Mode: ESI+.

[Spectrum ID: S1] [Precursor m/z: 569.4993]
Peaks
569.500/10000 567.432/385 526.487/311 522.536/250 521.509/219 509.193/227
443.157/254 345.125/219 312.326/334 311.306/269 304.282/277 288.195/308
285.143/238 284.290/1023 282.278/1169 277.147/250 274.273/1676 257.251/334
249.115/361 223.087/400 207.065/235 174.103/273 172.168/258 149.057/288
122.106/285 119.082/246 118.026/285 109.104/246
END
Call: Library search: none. Formula: undetermined. RT = 589 s

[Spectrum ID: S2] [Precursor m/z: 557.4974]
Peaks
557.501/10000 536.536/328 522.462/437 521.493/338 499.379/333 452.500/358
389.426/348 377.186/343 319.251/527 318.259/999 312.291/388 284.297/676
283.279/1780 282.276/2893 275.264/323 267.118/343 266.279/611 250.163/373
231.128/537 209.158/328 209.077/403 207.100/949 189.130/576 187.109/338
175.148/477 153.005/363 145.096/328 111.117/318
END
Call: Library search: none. Formula: undetermined. Precursor loses H2O + NH3 to 522.462. Small ions: 111.117 C8H15+. RT = 598 s

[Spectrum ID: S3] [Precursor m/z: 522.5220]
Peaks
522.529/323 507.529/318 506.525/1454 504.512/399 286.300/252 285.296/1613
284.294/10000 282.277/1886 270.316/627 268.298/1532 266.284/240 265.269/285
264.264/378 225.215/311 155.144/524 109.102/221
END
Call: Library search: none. Tentative formulas, best first: C34H68NO2+ (44% of fragment height). If C34H68NO2+: assigned ions: 284.294 C18H38NO+, 270.316 C18H40N+, 155.144 C10H19O+. RT = 594 s

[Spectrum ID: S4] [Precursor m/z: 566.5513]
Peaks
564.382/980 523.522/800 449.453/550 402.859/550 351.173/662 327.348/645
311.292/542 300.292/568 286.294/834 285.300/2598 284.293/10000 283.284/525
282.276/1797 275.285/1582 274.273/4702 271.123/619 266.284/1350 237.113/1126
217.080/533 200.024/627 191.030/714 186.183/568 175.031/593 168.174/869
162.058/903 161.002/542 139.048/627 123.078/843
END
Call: A weak lead: Cer 36:1;O2, C36H71NO3, [M+H]+. RT = 635 s.
Peak assignments: 168.174 = C11H22N+; 266.284 = C18H36N+; 274.273 = C16H36NO2+; 284.293 = C18H38NO+; 300.292 = C18H38NO2+

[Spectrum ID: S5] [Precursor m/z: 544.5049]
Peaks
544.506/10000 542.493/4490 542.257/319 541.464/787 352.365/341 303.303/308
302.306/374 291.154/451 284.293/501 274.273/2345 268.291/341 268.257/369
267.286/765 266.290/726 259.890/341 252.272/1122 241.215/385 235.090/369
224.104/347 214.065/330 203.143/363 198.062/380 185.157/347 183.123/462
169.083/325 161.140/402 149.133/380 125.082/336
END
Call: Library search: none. Tentative formulas, best first: C36H66NO2+ (42% of fragment height). Small ions: 161.140 C6H17N4O+, 149.133 C11H17+. RT = 569 s

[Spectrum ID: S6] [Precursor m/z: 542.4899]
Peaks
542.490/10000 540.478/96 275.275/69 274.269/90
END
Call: Tentative composition C34H65NNaO2+. This ion alone may not settle the call. RT = 574 s

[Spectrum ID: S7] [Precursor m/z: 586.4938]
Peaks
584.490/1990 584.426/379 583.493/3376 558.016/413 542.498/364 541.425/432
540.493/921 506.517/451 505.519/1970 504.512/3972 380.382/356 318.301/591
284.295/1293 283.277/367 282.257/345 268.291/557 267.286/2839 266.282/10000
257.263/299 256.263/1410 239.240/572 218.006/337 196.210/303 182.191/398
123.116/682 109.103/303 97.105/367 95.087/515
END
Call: Tentative composition C36H69KNO2+. This ion alone may not settle the call. RT = 593 s

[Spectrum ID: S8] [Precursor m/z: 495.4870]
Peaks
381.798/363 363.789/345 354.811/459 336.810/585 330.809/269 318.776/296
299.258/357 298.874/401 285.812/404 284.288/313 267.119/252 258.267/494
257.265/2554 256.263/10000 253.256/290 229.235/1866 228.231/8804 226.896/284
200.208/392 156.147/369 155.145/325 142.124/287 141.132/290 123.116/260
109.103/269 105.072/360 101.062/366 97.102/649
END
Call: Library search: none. Tentative formulas, best first: C31H63N2O2+ (43% of fragment height). Small ions: 97.102 C7H13+. RT = 581 s

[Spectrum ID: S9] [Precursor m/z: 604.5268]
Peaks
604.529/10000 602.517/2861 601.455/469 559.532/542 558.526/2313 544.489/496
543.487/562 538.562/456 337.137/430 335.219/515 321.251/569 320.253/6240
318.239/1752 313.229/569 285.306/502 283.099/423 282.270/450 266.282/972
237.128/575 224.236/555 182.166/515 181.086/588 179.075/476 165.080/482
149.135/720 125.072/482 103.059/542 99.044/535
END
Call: Tentative composition C38H70NO4+. A better scan would help confirm this. RT = 590 s.
Peak assignments: 99.044 = C5H7O2+; 181.086 = C10H13O3+; 237.128 = C17H17O+; 558.526 = C37H68NO2+ (CH2O2 lost); 604.529 = C38H70NO4+ (precursor)

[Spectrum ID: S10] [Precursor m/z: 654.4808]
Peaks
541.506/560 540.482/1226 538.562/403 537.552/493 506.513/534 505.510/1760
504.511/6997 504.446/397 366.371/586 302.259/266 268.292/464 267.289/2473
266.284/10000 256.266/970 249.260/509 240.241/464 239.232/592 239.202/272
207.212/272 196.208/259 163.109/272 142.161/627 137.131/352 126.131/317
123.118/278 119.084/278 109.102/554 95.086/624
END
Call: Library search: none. Formula: undetermined. Small ions: 142.161 C9H20N+, 109.102 C8H13+, 95.086 C7H11+. RT = 621 s

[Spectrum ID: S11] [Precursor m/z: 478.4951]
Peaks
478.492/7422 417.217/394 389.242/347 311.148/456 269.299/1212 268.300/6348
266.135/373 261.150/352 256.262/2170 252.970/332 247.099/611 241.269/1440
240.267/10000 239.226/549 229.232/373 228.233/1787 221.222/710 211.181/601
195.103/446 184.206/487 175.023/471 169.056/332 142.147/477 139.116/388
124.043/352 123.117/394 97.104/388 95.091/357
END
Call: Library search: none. Tentative formulas, best first: C32H64NO+ (48% of fragment height). If C32H64NO+: fragments: 268.300 C18H38N+, 240.267 C16H34N+, 228.233 C14H30NO+, 184.206 C12H26N+. RT = 640 s

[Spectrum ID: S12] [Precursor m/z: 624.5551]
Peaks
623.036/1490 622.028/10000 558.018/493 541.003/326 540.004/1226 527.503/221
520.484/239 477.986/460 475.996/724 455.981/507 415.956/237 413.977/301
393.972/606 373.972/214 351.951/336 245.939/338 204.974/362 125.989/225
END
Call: Tentative composition C38H74NO5+. A better scan would help confirm this. Some main peaks are unassigned, so the spectrum may be mixed. RT = 607 s

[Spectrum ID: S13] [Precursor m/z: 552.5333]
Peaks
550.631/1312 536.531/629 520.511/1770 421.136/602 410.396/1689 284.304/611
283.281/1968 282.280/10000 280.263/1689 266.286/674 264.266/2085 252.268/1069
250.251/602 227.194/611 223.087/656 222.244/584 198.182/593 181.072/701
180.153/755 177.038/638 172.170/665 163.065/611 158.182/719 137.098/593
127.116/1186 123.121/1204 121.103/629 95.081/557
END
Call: C35H70NO3+; most likely C35H69NO3 as [M+H]+. No structure assigned. Class: Sphingolipids. RT = 571 s.
Peak assignments: 172.170 = C10H22NO+; 250.251 = C17H32N+; 252.268 = C17H34N+; 266.286 = C18H36N+; 280.263 = C18H34NO+; 282.280 = C18H36NO+; 520.511 = C34H66NO2+ (CH4O lost)

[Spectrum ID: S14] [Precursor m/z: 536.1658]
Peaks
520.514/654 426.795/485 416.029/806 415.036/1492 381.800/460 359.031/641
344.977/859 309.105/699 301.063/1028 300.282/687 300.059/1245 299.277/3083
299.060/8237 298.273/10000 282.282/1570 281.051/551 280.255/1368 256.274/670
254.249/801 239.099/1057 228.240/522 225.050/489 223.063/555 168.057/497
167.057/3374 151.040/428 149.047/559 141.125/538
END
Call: Reads as siloxane background ion. A better scan would help confirm this. RT = 575 s

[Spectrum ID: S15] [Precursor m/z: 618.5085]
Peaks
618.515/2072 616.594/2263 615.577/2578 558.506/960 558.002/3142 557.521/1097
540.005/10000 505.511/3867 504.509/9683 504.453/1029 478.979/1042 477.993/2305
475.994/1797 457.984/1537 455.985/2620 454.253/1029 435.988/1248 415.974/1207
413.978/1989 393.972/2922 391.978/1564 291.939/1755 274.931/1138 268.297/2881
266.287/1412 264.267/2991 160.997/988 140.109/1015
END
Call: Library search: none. Formula: undetermined. Small ions: 140.109 C8H14NO+. RT = 605 s

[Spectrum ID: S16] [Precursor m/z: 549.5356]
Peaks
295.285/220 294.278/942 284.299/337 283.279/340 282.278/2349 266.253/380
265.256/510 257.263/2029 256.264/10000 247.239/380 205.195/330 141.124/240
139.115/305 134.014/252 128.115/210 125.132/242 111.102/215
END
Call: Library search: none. Tentative formulas, best first: C35H69N2O2+ (52% of fragment height). If C35H69N2O2+: fragments: 294.278 C19H36NO+, 282.278 C18H36NO+, 265.256 C18H33O+, 256.264 C16H34NO+. RT = 627 s

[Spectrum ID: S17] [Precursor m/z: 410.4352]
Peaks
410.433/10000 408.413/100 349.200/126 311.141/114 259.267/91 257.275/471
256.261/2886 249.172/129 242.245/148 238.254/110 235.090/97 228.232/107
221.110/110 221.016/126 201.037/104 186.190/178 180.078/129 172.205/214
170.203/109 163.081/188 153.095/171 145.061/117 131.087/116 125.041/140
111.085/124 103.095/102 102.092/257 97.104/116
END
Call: The ion is C27H56NO+. RT = 577 s

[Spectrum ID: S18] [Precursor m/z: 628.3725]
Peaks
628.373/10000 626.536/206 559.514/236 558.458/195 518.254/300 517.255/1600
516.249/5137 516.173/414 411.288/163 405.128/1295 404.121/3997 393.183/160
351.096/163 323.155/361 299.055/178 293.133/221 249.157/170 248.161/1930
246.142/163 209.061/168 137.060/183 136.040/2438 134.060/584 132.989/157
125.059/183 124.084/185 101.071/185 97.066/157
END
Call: Likely Bemotrizinol, CCCCC(CC)COc1ccc(-c2nc(-c3ccc(OC)cc3)nc(-c3ccc(OCC(CC)CCCC)cc3O)n2)c(O)c1 (C38H49N3O5, [M+H]+). Class: Phenol ethers. RT = 647 s.
Structure candidates for C38H49N3O5 [M+H]+, most likely first: Bemotrizinol, CCCCC(CC)COc1ccc(-c2nc(-c3ccc(OC)cc3)nc(-c3ccc(OCC(CC)CCCC)cc3O)n2)c(O)c1, p=90%; other, p=10%
Peak assignments: 134.060 = C8H8NO+; 136.040 = C7H6NO2+; 248.161 = C10H22N3O4+; 293.133 = C23H17+; 323.155 = C23H19N2+; 516.249 = C30H34N3O5+; 628.373 = C38H50N3O5+ (precursor)

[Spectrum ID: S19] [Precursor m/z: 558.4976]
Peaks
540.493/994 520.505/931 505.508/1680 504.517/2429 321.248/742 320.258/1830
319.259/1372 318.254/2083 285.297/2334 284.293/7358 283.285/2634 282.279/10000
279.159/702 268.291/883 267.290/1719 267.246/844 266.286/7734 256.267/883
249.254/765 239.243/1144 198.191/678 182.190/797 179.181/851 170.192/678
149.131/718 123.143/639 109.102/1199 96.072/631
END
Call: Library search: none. Tentative formulas, best first: C35H64N3O2+ (65% of fragment height). Small ions: 170.192 C11H24N+, 109.102 C8H13+. RT = 590 s

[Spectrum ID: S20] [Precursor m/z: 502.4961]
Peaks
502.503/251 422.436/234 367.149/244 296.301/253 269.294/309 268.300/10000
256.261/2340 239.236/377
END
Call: C32H65NNaO+; most likely C32H65NO as [M+Na]+. No structure assigned. This ion alone may not settle the call. RT = 694 s.
Peak assignments: 268.300 = C18H38N+; 502.503 = C32H65NNaO+ (precursor)

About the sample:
Species: Bacillus subtilis
Instrument: maXis
Run details: strain: EA-CB0015; material: fengycin; run type: standard
Data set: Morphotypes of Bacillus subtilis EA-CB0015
